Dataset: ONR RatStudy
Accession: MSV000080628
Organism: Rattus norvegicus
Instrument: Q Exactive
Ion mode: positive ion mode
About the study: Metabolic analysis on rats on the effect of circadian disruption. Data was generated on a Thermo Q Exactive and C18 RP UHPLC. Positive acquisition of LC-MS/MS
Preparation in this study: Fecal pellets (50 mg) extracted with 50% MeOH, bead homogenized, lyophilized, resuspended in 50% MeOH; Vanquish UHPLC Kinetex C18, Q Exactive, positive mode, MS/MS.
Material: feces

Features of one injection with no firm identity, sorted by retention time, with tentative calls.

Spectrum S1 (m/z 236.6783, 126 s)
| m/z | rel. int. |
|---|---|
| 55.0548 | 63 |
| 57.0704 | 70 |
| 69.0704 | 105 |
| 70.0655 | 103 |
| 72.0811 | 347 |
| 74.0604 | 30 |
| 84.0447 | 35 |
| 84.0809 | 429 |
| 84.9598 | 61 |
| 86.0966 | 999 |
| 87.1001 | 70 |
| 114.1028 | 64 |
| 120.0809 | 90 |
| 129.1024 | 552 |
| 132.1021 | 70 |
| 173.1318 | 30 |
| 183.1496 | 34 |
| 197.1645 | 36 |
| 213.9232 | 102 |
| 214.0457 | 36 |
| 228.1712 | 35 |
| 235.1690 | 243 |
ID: Unknown.

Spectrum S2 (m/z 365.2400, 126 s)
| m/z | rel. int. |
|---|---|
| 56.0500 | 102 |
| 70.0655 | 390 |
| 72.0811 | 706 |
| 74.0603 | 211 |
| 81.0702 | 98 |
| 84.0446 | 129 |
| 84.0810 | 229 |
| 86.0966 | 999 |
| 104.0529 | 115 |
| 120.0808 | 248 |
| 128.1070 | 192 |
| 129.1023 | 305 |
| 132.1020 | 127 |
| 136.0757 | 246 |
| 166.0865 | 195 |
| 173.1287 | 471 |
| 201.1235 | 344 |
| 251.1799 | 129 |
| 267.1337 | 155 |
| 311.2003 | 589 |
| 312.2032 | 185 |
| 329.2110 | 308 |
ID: By mass alone: 120.0808 C8H10N+, 86.0966 C5H12N+, 84.0810 C5H10N+, 84.0446 C4H6NO+, 81.0702 C6H9+, 74.0603 C3H8NO+, 72.0811 C4H10N+, 70.0655 C4H8N+, 56.0500 C3H6N+. Commonly read as 120.0808 (phenylalanine immonium), 86.0966 (leucine or isoleucine immonium), 84.0810 (lysine or pipecolate immonium), though other structures fit.

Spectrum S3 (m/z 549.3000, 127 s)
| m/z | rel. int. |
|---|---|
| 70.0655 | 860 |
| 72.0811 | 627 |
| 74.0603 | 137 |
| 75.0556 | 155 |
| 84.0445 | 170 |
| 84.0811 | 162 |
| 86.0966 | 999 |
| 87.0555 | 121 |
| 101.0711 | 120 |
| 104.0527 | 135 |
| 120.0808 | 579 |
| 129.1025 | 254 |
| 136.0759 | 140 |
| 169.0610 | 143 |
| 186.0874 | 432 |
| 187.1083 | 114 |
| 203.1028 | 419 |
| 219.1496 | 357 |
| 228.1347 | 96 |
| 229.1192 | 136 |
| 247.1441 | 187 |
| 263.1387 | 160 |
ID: Tentative formulas, best first: C29H45N2O6S+, score 0.39. By mass alone: 120.0808 C8H10N+, 101.0711 C4H9N2O+, 87.0555 C3H7N2O+, 86.0966 C5H12N+, 84.0811 C5H10N+, 84.0445 C4H6NO+, 75.0556 C2H7N2O+, 74.0603 C3H8NO+, 72.0811 C4H10N+, 70.0655 C4H8N+. Commonly read as 120.0808 (phenylalanine immonium), 86.0966 (leucine or isoleucine immonium), 84.0811 (lysine or pipecolate immonium), though other structures fit.

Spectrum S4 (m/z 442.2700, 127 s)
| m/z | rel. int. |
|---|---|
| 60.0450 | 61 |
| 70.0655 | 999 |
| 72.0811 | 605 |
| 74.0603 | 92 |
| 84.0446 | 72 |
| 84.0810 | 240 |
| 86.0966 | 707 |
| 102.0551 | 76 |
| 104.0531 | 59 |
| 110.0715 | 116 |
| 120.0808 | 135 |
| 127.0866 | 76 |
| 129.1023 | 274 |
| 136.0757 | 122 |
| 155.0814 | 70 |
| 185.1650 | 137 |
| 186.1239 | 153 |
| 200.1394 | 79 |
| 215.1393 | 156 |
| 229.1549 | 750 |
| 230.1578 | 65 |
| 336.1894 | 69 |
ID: C25H36N3O4+; most likely C25H35N3O4 as [M+H]+. No structure assigned. A better scan would help confirm this. Estimated probability 0.79.
Assigned peaks: 60.0450: C2H6NO+; 70.0655: C4H8N+; 72.0811: C4H10N+; 74.0603: C3H8NO+; 84.0446: C4H6NO+; 84.0810: C5H10N+; 86.0966: C5H12N+; 102.0551: C4H8NO2+; 110.0715: C5H8N3+; 120.0808: C8H10N+; 127.0866: C6H11N2O+; 129.1023: C6H13N2O+; 136.0757: C8H10NO+; 155.0814: C7H11N2O2+; 185.1650: C10H21N2O+; 186.1239: C8H16N3O2+; 200.1394: C9H18N3O2+; 215.1393: C10H19N2O3+; 229.1549: C11H21N2O3+
Possible structures for C25H35N3O4 [M+H]+ (probability): NCCCCN(CCCNC(=O)CCc1ccc(O)cc1)C(=O)CCc1ccc(O)cc1 (in silico) 12%; none of these 88%

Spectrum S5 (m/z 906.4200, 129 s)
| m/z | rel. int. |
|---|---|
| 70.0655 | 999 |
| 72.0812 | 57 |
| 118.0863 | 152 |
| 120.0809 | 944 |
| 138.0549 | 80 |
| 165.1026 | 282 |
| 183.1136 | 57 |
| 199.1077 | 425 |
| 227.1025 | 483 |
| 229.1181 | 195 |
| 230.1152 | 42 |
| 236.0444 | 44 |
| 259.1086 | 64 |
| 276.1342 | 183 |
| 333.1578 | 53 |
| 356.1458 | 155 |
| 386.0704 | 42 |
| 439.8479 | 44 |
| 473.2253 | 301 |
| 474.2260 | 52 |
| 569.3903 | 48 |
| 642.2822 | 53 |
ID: By mass alone: 120.0809 C8H10N+, 118.0863 C5H12NO2+, 72.0812 C4H10N+, 70.0655 C4H8N+. Commonly read as 120.0809 (phenylalanine immonium), 70.0655 (proline immonium), though other structures fit.

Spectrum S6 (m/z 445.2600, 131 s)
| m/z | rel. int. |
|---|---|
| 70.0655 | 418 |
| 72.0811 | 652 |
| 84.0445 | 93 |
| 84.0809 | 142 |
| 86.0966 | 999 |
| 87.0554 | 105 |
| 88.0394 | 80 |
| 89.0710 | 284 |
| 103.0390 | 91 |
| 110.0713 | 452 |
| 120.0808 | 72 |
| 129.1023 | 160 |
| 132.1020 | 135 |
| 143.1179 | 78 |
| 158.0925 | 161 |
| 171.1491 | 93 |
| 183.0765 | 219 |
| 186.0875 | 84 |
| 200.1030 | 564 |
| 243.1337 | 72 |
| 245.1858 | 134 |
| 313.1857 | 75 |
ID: By mass alone: 120.0808 C8H10N+, 103.0390 C4H7O3+, 89.0710 C3H9N2O+, 88.0394 C3H6NO2+, 87.0554 C3H7N2O+, 86.0966 C5H12N+, 84.0809 C5H10N+, 84.0445 C4H6NO+, 72.0811 C4H10N+, 70.0655 C4H8N+. Commonly read as 86.0966 (leucine or isoleucine immonium), 70.0655 (proline immonium), though other structures fit.

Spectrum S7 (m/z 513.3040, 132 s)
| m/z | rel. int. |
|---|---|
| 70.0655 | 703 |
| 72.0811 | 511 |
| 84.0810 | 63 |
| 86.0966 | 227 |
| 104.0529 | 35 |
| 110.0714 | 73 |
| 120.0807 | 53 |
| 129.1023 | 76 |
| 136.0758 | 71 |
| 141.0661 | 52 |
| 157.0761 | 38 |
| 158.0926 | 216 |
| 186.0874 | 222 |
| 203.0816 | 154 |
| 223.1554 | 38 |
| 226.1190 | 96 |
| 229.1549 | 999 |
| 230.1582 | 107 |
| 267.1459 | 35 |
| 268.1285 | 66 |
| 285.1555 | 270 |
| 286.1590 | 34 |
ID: C23H41N6O7+; most likely C23H40N6O7 as [M+H]+. No structure assigned. A better scan would help confirm this. Estimated probability 0.84.
Assigned peaks: 70.0655: C4H8N+; 72.0811: C4H10N+; 84.0810: C5H10N+; 86.0966: C5H12N+; 110.0714: C5H8N3+; 120.0807: C8H10N+; 129.1023: C6H13N2O+; 136.0758: C8H10NO+; 141.0661: C6H9N2O2+; 158.0926: C6H12N3O2+; 186.0874: C7H12N3O3+; 203.0816: C11H11N2O2+; 226.1190: C10H16N3O3+; 229.1549: C11H21N2O3+; 268.1285: C12H18N3O4+; 285.1555: C12H21N4O4+
Possible structures for C23H40N6O7 [M+H]+ (probability): CCC(C)C(NC(=O)C1CCCN1C(=O)C(NC(=O)C(C)NC(=O)C(N)CC(N)=O)C(C)C)C(=O)O (in silico) 8%; CC(C)CC(NC(=O)C1CCCN1C(=O)C(NC(=O)C(C)NC(=O)C(N)CC(N)=O)C(C)C)C(=O)O (in silico) 3%; none of these 89%

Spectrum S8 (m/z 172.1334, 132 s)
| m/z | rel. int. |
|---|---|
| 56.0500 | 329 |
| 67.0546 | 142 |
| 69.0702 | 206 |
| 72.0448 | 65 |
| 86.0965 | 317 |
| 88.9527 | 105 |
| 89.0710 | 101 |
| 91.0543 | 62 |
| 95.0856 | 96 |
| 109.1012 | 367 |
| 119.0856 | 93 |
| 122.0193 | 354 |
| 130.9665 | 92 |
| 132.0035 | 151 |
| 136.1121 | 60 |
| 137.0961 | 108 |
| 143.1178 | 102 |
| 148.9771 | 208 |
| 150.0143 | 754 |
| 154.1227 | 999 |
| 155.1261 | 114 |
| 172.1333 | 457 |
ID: C9H18NO2+; most likely C9H17NO2 as [M+H]+. No structure assigned. A better scan would help confirm this. Estimated probability 0.73.
Assigned peaks: 56.0500: C3H6N+ (C6H12O2 lost); 67.0546: C5H7+ (C4H11NO2 lost); 69.0702: C5H9+ (C4H9NO2 lost); 72.0448: C3H6NO+ (C6H12O lost); 86.0965: C5H12N+ (C4H6O2 lost); 91.0543: C7H7+ (C2H11NO2 lost); 95.0856: C7H11+ (C2H7NO2 lost); 109.1012: C8H13+ (CH5NO2 lost); 119.0856: C9H11+ (2 H2O + NH3 lost); 136.1121: C9H14N+ (2 H2O lost); 137.0961: C9H13O+ (H2O + NH3 lost); 154.1227: C9H16NO+ (H2O lost); 172.1333: precursor

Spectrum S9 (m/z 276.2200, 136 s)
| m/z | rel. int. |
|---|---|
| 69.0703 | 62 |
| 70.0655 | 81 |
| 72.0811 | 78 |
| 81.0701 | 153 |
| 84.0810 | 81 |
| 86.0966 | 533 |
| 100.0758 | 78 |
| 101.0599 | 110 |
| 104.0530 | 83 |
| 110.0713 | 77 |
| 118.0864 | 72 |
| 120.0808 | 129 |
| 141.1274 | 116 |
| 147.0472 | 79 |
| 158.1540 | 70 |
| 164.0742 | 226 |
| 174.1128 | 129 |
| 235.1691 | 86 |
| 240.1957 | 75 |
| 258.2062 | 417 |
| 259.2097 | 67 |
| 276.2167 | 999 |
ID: Tentative composition C14H30NO4+. Estimated probability 0.72.
Assigned peaks: 69.0703: C5H9+; 70.0655: C4H8N+; 72.0811: C4H10N+; 81.0701: C6H9+ (C8H21NO4 lost); 84.0810: C5H10N+ (C9H20O4 lost); 86.0966: C5H12N+ (C9H18O4 lost); 100.0758: C5H10NO+ (C9H20O3 lost); 101.0599: C5H9O2+ (C9H21NO2 lost); 118.0864: C5H12NO2+ (C9H18O2 lost); 120.0808: C8H10N+ (C6H20O4 lost); 141.1274: C9H17O+ (C5H13NO3 lost); 158.1540: C9H20NO+ (C5H10O3 lost); 174.1128: C8H16NO3+ (C6H14O lost); 240.1957: C14H26NO2+ (2 H2O lost); 258.2062: C14H28NO3+ (H2O lost); 276.2167: precursor

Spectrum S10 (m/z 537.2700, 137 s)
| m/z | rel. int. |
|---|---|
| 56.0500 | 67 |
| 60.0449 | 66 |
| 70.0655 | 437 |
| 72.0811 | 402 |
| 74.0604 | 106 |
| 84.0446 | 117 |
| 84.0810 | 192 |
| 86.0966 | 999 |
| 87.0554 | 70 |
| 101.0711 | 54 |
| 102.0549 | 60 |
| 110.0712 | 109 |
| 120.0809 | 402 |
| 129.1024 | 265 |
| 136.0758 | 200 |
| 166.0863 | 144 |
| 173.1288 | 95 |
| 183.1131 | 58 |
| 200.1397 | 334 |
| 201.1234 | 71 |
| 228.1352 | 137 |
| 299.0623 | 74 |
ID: By mass alone: 120.0809 C8H10N+, 102.0549 C4H8NO2+, 101.0711 C4H9N2O+, 87.0554 C3H7N2O+, 86.0966 C5H12N+, 84.0810 C5H10N+, 84.0446 C4H6NO+, 74.0604 C3H8NO+, 72.0811 C4H10N+, 70.0655 C4H8N+, 60.0449 C2H6NO+, 56.0500 C3H6N+. Commonly read as 120.0809 (phenylalanine immonium), 86.0966 (leucine or isoleucine immonium), 84.0810 (lysine or pipecolate immonium), though other structures fit.

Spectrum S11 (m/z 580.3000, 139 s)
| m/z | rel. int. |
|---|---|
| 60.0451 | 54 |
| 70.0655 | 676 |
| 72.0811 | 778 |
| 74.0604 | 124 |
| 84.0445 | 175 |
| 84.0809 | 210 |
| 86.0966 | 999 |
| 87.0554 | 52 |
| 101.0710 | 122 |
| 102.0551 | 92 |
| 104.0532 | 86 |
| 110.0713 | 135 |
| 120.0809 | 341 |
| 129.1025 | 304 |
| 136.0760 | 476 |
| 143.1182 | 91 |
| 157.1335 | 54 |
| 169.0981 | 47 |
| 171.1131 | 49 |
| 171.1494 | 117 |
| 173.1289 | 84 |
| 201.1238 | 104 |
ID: By mass alone: 120.0809 C8H10N+, 102.0551 C4H8NO2+, 101.0710 C4H9N2O+, 87.0554 C3H7N2O+, 86.0966 C5H12N+, 84.0809 C5H10N+, 84.0445 C4H6NO+, 74.0604 C3H8NO+, 72.0811 C4H10N+, 70.0655 C4H8N+, 60.0451 C2H6NO+. Commonly read as 120.0809 (phenylalanine immonium), 86.0966 (leucine or isoleucine immonium), 84.0809 (lysine or pipecolate immonium), though other structures fit.

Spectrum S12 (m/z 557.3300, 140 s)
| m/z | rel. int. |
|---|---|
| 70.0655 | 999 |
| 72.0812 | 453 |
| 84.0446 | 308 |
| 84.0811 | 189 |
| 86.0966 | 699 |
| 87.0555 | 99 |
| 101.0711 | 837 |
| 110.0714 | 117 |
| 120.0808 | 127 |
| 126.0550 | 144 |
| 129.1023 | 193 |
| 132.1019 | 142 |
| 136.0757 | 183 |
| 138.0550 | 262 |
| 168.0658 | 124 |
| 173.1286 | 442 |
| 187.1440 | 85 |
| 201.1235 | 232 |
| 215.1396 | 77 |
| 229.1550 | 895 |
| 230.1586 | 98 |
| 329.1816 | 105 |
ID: C25H45N6O8+; most likely C25H44N6O8 as [M+H]+. No structure assigned. Estimated probability 0.88.
Assigned peaks: 70.0655: C4H8N+; 72.0812: C4H10N+; 84.0446: C4H6NO+; 84.0811: C5H10N+; 86.0966: C5H12N+; 87.0555: C3H7N2O+; 101.0711: C4H9N2O+; 110.0714: C5H8N3+; 120.0808: C8H10N+; 126.0550: C6H8NO2+; 129.1023: C6H13N2O+; 132.1019: C6H14NO2+; 136.0757: C8H10NO+; 138.0550: C7H8NO2+; 168.0658: C8H10NO3+; 173.1286: C8H17N2O2+; 187.1440: C9H19N2O2+; 201.1235: C9H17N2O3+; 215.1396: C10H19N2O3+; 229.1550: C11H21N2O3+; 329.1816: C14H25N4O5+

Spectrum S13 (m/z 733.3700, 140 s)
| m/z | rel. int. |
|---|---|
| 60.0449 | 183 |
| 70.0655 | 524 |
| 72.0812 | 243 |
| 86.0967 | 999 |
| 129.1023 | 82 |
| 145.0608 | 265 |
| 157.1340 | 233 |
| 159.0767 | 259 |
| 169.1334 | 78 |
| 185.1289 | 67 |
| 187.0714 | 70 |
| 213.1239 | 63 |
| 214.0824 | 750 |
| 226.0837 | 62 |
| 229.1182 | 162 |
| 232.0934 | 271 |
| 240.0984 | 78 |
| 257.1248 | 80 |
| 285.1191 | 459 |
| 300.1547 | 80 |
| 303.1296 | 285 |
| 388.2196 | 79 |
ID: C30H53N8O13+; most likely C30H52N8O13 as [M+H]+. No structure assigned. Estimated probability 0.77.
Assigned peaks: 60.0449: C2H6NO+; 70.0655: C4H8N+; 72.0812: C4H10N+; 86.0967: C5H12N+; 129.1023: C6H13N2O+; 145.0608: C5H9N2O3+; 157.1340: C8H17N2O+; 159.0767: C6H11N2O3+; 169.1334: C9H17N2O+; 185.1289: C9H17N2O2+; 187.0714: C7H11N2O4+; 213.1239: C10H17N2O3+; 214.0824: C8H12N3O4+; 229.1182: C10H17N2O4+; 300.1547: C13H22N3O5+

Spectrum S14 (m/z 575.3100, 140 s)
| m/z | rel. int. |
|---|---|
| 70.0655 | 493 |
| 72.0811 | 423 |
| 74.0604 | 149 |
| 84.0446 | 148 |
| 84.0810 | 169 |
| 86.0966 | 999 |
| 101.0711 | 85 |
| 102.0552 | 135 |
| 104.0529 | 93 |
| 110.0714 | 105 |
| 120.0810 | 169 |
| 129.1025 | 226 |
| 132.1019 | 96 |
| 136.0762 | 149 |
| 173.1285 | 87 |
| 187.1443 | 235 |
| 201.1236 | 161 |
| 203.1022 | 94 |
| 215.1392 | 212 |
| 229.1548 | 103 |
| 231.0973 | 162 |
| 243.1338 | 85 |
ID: By mass alone: 136.0762 C8H10NO+, 129.1025 C6H13N2O+, 120.0810 C8H10N+, 102.0552 C4H8NO2+, 101.0711 C4H9N2O+, 86.0966 C5H12N+, 84.0810 C5H10N+, 84.0446 C4H6NO+, 74.0604 C3H8NO+, 72.0811 C4H10N+, 70.0655 C4H8N+. Commonly read as 120.0810 (phenylalanine immonium), 86.0966 (leucine or isoleucine immonium), 84.0810 (lysine or pipecolate immonium), though other structures fit.

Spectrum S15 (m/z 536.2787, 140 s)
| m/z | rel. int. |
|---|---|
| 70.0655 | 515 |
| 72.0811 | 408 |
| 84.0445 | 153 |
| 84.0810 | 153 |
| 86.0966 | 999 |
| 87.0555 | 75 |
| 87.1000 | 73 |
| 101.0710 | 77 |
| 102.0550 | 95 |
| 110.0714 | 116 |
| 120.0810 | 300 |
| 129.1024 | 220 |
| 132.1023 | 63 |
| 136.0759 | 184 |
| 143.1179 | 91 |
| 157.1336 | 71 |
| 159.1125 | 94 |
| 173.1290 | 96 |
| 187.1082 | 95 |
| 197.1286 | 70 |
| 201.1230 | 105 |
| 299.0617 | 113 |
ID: By mass alone: 132.1023 C6H14NO2+, 120.0810 C8H10N+, 102.0550 C4H8NO2+, 101.0710 C4H9N2O+, 87.0555 C3H7N2O+, 86.0966 C5H12N+, 84.0810 C5H10N+, 84.0445 C4H6NO+, 72.0811 C4H10N+, 70.0655 C4H8N+. Commonly read as 120.0810 (phenylalanine immonium), 86.0966 (leucine or isoleucine immonium), 84.0810 (lysine or pipecolate immonium), though other structures fit.

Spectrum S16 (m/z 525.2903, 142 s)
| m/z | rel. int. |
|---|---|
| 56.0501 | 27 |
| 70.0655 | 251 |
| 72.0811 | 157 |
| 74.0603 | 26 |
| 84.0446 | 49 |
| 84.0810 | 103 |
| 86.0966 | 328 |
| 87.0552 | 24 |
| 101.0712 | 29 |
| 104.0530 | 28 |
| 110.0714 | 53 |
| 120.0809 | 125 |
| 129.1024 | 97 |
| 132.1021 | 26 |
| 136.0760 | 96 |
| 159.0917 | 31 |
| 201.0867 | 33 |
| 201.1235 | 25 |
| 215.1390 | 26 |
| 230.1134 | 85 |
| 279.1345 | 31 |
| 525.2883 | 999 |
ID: By mass alone: 159.0917 C10H11N2+, 120.0809 C8H10N+, 101.0712 C4H9N2O+, 87.0552 C3H7N2O+, 86.0966 C5H12N+, 84.0810 C5H10N+, 84.0446 C4H6NO+, 74.0603 C3H8NO+, 72.0811 C4H10N+, 70.0655 C4H8N+, 56.0501 C3H6N+. Commonly read as 120.0809 (phenylalanine immonium), 86.0966 (leucine or isoleucine immonium), 84.0810 (lysine or pipecolate immonium), though other structures fit.

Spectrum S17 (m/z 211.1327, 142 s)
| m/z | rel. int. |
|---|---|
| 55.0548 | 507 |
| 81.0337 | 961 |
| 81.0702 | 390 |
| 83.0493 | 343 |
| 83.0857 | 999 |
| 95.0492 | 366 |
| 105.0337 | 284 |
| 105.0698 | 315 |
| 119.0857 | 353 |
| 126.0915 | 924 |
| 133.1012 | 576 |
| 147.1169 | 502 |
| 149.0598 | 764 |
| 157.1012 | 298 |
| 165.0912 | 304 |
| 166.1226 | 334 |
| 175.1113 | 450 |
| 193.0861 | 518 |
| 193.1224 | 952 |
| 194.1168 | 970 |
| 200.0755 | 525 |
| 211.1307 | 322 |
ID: C12H19O3+; most likely C12H18O3 as [M+H]+. No structure assigned. Estimated probability 0.75.
Assigned peaks: 55.0548: C4H7+ (C8H12O3 lost); 81.0337: C5H5O+ (C7H14O2 lost); 81.0702: C6H9+ (C6H10O3 lost); 83.0493: C5H7O+ (C7H12O2 lost); 83.0857: C6H11+ (C6H8O3 lost); 95.0492: C6H7O+ (C6H12O2 lost); 105.0337: C7H5O+ (C5H14O2 lost); 105.0698: C8H9+ (C4H10O3 lost); 119.0857: C9H11+ (C3H8O3 lost); 133.1012: C10H13+ (C2H6O3 lost); 147.1169: C11H15+ (CH2O2 + H2O lost); 149.0598: C9H9O2+ (C3H10O lost); 157.1012: C12H13+ (3 H2O lost); 165.0912: C10H13O2+ (C2H6O lost); 175.1113: C12H15O+ (2 H2O lost); 193.1224: C12H17O2+ (H2O lost); 211.1307: precursor
Possible structures for C12H18O3 [M+H]+ (probability): 2-furan-octanoic acid, O=C(O)CCCCCCCc1ccco1 47%; none of these 53%

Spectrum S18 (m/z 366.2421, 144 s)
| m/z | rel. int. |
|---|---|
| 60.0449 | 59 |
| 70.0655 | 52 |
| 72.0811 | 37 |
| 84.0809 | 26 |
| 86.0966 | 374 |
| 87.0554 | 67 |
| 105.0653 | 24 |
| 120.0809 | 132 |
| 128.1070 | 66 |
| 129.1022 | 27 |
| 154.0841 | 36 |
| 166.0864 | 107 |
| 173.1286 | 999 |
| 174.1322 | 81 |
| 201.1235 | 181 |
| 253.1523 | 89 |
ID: By mass alone: 120.0809 C8H10N+, 87.0554 C3H7N2O+, 86.0966 C5H12N+, 70.0655 C4H8N+, 60.0449 C2H6NO+. Commonly read as 86.0966 (leucine or isoleucine immonium), though other structures fit.

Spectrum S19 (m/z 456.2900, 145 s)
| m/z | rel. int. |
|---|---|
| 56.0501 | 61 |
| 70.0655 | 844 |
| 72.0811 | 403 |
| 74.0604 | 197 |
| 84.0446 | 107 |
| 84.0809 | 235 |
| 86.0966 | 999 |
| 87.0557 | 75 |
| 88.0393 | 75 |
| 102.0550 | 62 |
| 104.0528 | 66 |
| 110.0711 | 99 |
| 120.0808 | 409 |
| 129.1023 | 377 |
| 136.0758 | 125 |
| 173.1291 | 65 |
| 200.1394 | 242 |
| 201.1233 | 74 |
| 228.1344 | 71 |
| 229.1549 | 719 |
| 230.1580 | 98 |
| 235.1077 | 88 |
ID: By mass alone: 120.0808 C8H10N+, 110.0711 C5H8N3+, 102.0550 C4H8NO2+, 88.0393 C3H6NO2+, 87.0557 C3H7N2O+, 86.0966 C5H12N+, 84.0809 C5H10N+, 84.0446 C4H6NO+, 74.0604 C3H8NO+, 72.0811 C4H10N+, 70.0655 C4H8N+, 56.0501 C3H6N+. Commonly read as 120.0808 (phenylalanine immonium), 86.0966 (leucine or isoleucine immonium), 84.0809 (lysine or pipecolate immonium), though other structures fit.

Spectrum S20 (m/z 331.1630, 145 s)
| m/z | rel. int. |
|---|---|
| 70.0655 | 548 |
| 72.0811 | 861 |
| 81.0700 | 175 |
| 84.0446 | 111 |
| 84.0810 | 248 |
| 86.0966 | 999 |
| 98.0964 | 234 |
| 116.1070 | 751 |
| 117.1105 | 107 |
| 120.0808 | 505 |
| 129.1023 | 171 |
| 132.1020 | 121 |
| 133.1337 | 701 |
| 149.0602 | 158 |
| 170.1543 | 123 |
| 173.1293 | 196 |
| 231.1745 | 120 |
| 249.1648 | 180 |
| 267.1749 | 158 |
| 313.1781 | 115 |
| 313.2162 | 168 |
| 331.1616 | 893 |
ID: By mass alone: 133.1337 C6H17N2O+, 120.0808 C8H10N+, 98.0964 C6H12N+, 86.0966 C5H12N+, 84.0810 C5H10N+, 84.0446 C4H6NO+, 81.0700 C6H9+, 72.0811 C4H10N+, 70.0655 C4H8N+. Commonly read as 120.0808 (phenylalanine immonium), 86.0966 (leucine or isoleucine immonium), 84.0810 (lysine or pipecolate immonium), though other structures fit.

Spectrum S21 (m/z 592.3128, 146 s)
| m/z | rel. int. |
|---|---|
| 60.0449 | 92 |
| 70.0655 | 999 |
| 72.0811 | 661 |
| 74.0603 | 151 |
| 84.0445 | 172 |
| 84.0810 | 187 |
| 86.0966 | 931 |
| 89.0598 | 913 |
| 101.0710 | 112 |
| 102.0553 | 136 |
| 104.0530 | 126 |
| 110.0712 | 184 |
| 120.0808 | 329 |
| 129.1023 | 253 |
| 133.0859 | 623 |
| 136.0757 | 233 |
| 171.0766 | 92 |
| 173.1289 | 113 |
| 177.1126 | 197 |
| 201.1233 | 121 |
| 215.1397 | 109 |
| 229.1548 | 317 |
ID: By mass alone: 120.0808 C8H10N+, 102.0553 C4H8NO2+, 101.0710 C4H9N2O+, 89.0598 C4H9O2+, 86.0966 C5H12N+, 84.0810 C5H10N+, 84.0445 C4H6NO+, 74.0603 C3H8NO+, 72.0811 C4H10N+, 70.0655 C4H8N+, 60.0449 C2H6NO+. Commonly read as 120.0808 (phenylalanine immonium), 89.0598 (polyethylene glycol unit), 86.0966 (leucine or isoleucine immonium), though other structures fit.

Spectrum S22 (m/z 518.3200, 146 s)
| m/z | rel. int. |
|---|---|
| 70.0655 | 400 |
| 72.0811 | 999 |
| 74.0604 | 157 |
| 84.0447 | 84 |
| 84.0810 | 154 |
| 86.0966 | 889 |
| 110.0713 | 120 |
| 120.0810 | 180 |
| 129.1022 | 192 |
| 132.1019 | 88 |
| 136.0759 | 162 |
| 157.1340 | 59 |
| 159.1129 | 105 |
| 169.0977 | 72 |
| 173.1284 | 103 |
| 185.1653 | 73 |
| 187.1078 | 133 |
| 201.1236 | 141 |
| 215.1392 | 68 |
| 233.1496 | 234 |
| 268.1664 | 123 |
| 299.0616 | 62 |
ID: Tentative composition C23H44N5O8+. Estimated probability 0.52.
Assigned peaks: 70.0655: C4H8N+; 72.0811: C4H10N+; 74.0604: C3H8NO+; 84.0447: C4H6NO+; 84.0810: C5H10N+; 86.0966: C5H12N+; 110.0713: C5H8N3+; 120.0810: C8H10N+; 129.1022: C6H13N2O+; 132.1019: C6H14NO2+; 136.0759: C8H10NO+; 157.1340: C8H17N2O+; 159.1129: C7H15N2O2+; 169.0977: C8H13N2O2+; 173.1284: C8H17N2O2+; 185.1653: C10H21N2O+; 187.1078: C8H15N2O3+; 201.1236: C9H17N2O3+; 215.1392: C10H19N2O3+; 233.1496: C10H21N2O4+; 268.1664: C13H22N3O3+
